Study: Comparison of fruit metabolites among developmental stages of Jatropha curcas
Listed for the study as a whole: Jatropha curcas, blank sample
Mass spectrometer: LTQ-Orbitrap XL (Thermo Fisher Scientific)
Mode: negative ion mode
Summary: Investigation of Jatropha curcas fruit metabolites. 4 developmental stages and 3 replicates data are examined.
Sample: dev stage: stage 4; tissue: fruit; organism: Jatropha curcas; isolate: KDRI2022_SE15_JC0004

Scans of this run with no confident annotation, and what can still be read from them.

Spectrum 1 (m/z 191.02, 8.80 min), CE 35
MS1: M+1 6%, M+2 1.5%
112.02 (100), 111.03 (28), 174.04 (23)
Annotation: Ion formula probably C6H7O7-. This scan alone may not settle the call.

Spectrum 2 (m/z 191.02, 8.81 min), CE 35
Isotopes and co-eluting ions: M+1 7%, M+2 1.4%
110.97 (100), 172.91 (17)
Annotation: Ion formula probably C6H7O7-. This scan alone may not settle the call.

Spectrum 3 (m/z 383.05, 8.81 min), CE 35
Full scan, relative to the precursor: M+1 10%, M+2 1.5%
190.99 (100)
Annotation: Ion formula C12H15O14-; adduct and structure open. Another ion of the same compound would help confirm this.

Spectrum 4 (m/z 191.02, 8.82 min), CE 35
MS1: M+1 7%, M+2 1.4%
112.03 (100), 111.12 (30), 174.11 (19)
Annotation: Ion formula probably C6H7O7-. This scan alone may not settle the call.

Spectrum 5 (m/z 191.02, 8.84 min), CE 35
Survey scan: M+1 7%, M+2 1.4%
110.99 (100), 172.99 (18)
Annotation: Ion formula probably C6H7O7-. This scan alone may not settle the call. (p = 0.88).
Ranked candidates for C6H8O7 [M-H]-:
  Citric acid, O=C(O)CC(O)(CC(=O)O)C(=O)O, p=0.26
  Glucaro-1,4-lactone, O=C1OC(C(O)C(=O)O)C(O)C1O, p=0.04
  other, p=0.70

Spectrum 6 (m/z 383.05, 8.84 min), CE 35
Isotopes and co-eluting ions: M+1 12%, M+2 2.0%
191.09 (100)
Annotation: Ion formula C12H15O14-; adduct and structure open. Another ion of the same compound would help confirm this.

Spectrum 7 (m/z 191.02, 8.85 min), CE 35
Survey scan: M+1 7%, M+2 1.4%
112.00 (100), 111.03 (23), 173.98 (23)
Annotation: Ion formula probably C6H7O7-. This scan alone may not settle the call.

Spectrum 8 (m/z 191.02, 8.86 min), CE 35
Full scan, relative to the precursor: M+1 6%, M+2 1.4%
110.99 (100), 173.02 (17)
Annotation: Ion formula C6H7O7-; adduct and structure open. This scan alone may not settle the call.
